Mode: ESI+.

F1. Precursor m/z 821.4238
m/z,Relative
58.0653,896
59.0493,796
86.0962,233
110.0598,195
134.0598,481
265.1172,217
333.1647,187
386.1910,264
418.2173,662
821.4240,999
Fragments with one fitting formula: 110.0598 C6H8NO+, 86.0962 C5H12N+, 59.0493 C3H7O+, 58.0653 C3H8N+. Formula: undetermined. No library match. Elutes at 3.2 min.

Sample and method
Organism: Mus musculus
MS platform: Q Exactive
Study design: Mice with a knockout of the bile acid conjugating enzyme BAAT (Baat) were compared with heterozygous and wild type littermates. Tissues, serum and longitudinal feces were profiled by untargeted LC-MS/MS to study bile acid conjugation and metabolome changes, including an antibiotic experiment.
Preparation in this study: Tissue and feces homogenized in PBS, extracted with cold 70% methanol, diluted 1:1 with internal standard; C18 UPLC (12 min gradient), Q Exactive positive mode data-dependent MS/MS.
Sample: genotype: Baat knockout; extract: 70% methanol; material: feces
Project: BAAT knockout mouse metabolome
Repository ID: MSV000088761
